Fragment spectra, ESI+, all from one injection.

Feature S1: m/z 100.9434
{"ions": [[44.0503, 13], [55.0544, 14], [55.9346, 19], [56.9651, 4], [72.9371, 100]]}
Not annotated.

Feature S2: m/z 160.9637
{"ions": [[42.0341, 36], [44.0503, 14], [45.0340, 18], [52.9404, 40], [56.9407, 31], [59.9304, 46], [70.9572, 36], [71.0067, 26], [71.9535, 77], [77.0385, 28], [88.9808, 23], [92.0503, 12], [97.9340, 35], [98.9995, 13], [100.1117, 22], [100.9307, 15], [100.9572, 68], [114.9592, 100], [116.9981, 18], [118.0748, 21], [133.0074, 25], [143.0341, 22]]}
Mass differences fit CH2O2 to 114.9592.

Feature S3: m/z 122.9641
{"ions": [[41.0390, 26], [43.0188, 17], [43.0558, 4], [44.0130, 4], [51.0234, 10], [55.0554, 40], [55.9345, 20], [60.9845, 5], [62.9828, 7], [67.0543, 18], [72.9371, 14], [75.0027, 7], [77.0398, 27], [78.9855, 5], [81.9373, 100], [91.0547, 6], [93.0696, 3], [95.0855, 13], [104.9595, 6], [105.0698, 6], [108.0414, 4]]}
Likely iron adduct ion: FeC3H3N2+.

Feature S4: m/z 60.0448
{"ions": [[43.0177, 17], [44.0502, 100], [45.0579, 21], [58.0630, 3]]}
The ion is C2H6NO+.

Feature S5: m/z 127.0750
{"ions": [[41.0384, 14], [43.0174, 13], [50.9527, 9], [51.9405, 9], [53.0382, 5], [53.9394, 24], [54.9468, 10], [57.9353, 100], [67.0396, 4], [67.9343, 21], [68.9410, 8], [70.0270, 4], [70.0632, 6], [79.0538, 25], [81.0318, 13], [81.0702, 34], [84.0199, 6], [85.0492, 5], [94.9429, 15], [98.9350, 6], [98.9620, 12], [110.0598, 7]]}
Likely formula C7H10O2 ([M+H]+, ion C7H11O2+). Much of the strong signal is not assigned to this ion.

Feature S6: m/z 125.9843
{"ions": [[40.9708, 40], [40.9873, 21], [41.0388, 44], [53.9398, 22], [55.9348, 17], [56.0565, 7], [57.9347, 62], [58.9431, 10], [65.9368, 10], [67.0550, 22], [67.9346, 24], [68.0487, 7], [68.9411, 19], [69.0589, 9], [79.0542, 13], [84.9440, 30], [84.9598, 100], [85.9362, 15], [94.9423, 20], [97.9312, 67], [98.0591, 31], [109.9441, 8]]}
Mass differences fit CH5N to 94.9423.

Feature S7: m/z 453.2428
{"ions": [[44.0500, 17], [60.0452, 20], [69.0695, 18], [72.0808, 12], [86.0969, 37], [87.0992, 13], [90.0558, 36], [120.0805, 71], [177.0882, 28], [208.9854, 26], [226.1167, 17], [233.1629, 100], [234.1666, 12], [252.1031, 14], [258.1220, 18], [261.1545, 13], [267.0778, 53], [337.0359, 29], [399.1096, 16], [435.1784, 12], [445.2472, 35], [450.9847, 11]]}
Fragments with one fitting formula: 120.0805 C8H10N+, 90.0558 C3H8NO2+, 86.0969 C5H12N+, 72.0808 C4H10N+, 69.0695 C5H9+, 60.0452 C2H6NO+, 44.0500 C2H6N+. Commonly read as 120.0805 (phenylalanine immonium), 86.0969 (leucine or isoleucine immonium), though other structures fit.

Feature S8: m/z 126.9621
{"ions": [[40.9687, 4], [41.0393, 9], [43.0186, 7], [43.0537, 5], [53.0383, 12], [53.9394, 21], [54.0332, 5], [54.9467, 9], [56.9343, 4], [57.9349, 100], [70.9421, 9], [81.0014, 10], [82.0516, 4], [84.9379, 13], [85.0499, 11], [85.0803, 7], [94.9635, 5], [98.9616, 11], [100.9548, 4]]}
Likely inorganic or metal-containing ion.

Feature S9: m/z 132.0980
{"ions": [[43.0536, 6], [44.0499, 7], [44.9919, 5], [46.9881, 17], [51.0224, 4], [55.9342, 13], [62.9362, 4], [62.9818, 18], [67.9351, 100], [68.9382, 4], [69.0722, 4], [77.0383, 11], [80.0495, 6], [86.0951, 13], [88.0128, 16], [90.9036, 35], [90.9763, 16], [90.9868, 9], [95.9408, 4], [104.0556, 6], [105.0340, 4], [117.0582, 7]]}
Unknown.

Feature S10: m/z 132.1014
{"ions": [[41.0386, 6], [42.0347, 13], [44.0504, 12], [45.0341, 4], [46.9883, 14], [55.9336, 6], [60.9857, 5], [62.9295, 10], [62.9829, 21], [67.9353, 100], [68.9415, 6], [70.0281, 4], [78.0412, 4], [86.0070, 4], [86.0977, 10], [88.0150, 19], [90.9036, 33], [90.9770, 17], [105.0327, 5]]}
Best ion formula, uncertain: C6H14NO2+. This spectrum alone may not be enough to confirm it. Much of the strong signal is not assigned to this ion.

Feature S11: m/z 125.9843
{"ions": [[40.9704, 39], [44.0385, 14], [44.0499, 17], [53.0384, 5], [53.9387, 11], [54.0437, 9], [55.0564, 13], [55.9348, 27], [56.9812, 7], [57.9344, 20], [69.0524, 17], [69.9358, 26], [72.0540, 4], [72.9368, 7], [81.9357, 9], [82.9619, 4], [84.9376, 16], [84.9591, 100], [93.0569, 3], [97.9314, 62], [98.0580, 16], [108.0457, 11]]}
Likely inorganic or metal-containing ion.

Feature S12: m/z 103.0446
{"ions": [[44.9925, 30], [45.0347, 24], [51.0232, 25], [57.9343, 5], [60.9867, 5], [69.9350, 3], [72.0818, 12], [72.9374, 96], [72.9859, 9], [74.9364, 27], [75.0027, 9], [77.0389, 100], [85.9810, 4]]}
No confident match or formula.

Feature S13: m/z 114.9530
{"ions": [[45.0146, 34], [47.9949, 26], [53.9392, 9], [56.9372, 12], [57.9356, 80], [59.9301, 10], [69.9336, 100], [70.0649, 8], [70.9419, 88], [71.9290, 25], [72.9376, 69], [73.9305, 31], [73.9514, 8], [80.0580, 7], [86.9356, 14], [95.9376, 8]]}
Likely inorganic or metal-containing ion.

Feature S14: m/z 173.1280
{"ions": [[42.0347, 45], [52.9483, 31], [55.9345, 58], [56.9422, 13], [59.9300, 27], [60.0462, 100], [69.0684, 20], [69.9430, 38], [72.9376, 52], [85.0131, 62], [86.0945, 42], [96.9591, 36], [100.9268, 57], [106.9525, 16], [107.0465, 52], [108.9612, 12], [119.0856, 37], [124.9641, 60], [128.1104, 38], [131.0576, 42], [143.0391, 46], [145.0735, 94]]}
Fragments with one fitting formula: 42.0347 C2H4N+.

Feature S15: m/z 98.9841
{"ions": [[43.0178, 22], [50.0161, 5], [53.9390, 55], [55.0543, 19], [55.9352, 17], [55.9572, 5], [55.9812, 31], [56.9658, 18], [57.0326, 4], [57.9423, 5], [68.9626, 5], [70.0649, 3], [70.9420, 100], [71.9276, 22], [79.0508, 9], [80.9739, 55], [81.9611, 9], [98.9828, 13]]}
Likely inorganic or metal-containing ion.

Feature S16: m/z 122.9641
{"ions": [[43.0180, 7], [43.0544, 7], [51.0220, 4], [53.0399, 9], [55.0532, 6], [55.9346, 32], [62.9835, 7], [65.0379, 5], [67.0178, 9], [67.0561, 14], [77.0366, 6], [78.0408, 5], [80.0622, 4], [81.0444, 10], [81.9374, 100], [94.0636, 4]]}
Likely inorganic or metal-containing ion.

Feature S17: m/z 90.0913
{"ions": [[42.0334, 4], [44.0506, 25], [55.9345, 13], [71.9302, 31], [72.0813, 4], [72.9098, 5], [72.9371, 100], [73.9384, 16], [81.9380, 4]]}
The ion is C4H12NO+. Much of the strong signal is not assigned to this ion.

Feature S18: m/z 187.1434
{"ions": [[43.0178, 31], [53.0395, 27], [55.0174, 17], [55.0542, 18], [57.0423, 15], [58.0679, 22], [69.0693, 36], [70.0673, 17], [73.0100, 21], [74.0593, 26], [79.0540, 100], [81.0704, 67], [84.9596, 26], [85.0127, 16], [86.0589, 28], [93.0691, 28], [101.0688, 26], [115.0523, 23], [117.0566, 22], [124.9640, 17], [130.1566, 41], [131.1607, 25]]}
Fragments with one fitting formula: 86.0589 C4H8NO+, 81.0704 C6H9+, 74.0593 C3H8NO+, 69.0693 C5H9+, 55.0542 C4H7+, 55.0174 C3H3O+, 53.0395 C4H5+, 43.0178 C2H3O+.

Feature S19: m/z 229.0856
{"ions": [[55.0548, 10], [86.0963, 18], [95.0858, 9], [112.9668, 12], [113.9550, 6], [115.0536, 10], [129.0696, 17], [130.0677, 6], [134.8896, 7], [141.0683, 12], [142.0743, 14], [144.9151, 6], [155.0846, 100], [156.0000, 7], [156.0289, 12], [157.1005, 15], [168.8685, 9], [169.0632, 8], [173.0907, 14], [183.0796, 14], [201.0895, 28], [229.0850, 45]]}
Mass differences fit CO to 201.0895, CH2O2 to 183.0796, C2H2O3 to 155.0846. Fragments with one fitting formula: 157.1005 C12H13+, 129.0696 C10H9+, 115.0536 C9H7+, 95.0858 C7H11+, 86.0963 C5H12N+, 55.0548 C4H7+. Commonly read as 86.0963 (leucine or isoleucine immonium), though other structures fit.

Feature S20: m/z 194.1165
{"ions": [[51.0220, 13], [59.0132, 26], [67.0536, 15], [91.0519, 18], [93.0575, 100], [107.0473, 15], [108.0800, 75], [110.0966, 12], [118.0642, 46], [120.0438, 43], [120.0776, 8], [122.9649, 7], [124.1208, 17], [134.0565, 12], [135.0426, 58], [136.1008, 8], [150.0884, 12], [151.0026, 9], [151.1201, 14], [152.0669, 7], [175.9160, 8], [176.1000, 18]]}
Likely formula C11H15NO2 ([M+H]+, ion C11H16NO2+).
Peaks: 120.0438 C7H6NO+ (C4H10O lost); 118.0642 C8H8N+ (C3H8O2 lost); 110.0966 C7H12N+ (C4H4O2 lost); 108.0800 C7H10N+ (C4H6O2 lost); 93.0575 C6H7N+•; 67.0536 C5H7+; 59.0132 C2H3O2+; 51.0220 C4H3+

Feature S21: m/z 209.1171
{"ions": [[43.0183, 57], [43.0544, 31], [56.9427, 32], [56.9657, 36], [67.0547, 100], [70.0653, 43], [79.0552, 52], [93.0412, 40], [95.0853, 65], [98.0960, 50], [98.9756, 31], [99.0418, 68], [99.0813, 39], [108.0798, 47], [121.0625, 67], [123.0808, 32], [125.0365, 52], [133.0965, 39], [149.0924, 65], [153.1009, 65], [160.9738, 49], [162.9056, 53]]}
Fragments with one fitting formula: 133.0965 C5H13N2O2+, 99.0813 C6H11O+, 98.0960 C6H12N+, 95.0853 C7H11+, 79.0552 C6H7+, 70.0653 C4H8N+, 67.0547 C5H7+, 43.0544 C3H7+, 43.0183 C2H3O+. Commonly read as 70.0653 (proline immonium), though other structures fit.

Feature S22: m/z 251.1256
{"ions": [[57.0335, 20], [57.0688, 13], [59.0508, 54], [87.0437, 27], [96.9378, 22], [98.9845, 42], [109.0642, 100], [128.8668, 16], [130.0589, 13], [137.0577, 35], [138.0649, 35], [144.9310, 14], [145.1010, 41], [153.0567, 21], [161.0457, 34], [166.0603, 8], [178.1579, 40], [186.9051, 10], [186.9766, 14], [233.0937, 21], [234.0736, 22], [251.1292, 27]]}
Best ion formula, uncertain: C12H20NaO4+.
Peaks: 145.1010 C11H13+; 137.0577 C6H10NaO2+; 109.0642 C7H9O+; 87.0437 C4H7O2+; 57.0688 C4H9+; 57.0335 C3H5O+

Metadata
Species: Homo sapiens
MS platform: 6545 Q-TOF LC/MS
Study: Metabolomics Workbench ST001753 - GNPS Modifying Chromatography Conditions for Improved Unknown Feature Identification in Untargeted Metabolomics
Keywords: GNPS
